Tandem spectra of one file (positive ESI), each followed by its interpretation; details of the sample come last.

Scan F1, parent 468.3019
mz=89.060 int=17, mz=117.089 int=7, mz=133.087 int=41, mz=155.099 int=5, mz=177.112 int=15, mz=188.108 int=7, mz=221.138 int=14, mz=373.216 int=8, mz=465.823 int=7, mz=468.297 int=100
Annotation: Small ions: 133.087 C6H13O3+, 89.060 C4H9O2+. Possible markers: 133.087 (polyethylene glycol unit), 89.060 (polyethylene glycol unit). Formula: undetermined. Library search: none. Retention time: 394 s.

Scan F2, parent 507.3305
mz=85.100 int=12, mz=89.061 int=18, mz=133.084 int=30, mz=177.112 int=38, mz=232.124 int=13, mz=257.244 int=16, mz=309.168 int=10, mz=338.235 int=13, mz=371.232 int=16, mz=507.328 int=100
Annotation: Small ions: 89.061 C4H9O2+. Possible markers: 89.061 (polyethylene glycol unit). Formula: undetermined. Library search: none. Retention time: 387 s.

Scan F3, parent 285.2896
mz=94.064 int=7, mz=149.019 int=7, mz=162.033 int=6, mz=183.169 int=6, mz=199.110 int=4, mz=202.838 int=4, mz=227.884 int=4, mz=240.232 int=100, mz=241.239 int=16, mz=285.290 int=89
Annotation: Neutral losses: C2H7N to 240.232. Ion formula probably C17H37N2O+. Retention time: 278 s.
Structure candidates for C17H36N2O [M+H]+, most likely first: 0.16 N-[3-(Dimethylamino)propyl]dodecanamide, CCCCCCCCCCCC(=O)NCCCN(C)C | 0.10 N-[2-(dimethylamino)ethyl]tridecanamide, CCCCCCCCCCCCC(=O)NCCN(C)C | 0.07 N-[3-(ethylamino)propyl]dodecanamide, CCCCCCCCCCCC(=O)NCCCNCC | 0.67 not listed

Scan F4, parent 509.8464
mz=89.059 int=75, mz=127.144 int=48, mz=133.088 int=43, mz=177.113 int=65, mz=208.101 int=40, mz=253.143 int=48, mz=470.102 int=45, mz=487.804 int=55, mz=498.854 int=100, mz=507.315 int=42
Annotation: Small ions: 89.059 C4H9O2+. Possible markers: 89.059 (polyethylene glycol unit). Formula: undetermined. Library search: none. Retention time: 394 s.

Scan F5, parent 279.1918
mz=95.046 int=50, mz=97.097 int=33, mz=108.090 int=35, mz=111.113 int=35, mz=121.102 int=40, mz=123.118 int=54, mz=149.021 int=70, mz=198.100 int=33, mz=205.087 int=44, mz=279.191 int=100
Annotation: Formula: undetermined. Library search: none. Retention time: 367 s.

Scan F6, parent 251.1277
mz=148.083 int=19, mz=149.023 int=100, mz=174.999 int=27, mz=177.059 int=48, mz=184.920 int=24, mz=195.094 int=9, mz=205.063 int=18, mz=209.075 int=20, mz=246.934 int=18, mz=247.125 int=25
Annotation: Ion C14H19O4+, likely [M+H]+ of C14H18O4; structure open. Some main peaks are unassigned, so the spectrum may be mixed. Retention time: 329 s.

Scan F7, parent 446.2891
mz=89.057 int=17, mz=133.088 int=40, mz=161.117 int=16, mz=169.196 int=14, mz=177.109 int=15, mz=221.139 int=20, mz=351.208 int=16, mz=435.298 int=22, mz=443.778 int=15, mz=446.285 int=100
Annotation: Small ions: 169.196 C12H25+. Formula: undetermined. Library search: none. Retention time: 394 s.

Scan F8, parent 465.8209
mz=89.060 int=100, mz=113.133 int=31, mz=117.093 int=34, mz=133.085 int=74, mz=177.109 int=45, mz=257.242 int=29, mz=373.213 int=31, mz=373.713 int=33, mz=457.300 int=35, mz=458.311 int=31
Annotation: Small ions: 113.133 C8H17+, 89.060 C4H9O2+. Possible markers: 89.060 (polyethylene glycol unit). Formula: undetermined. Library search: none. Retention time: 394 s.

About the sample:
Species: Homo sapiens
MS platform: maXis
Sample metadata: clinical group: healthy, caries free; method: C18 reverse phase, ESI positive, maXis; material: saliva; extract: methanol-water (4:1); dentition stage: Primary
Study: Children Saliva
Keywords: Saliva Childhood Caries Health
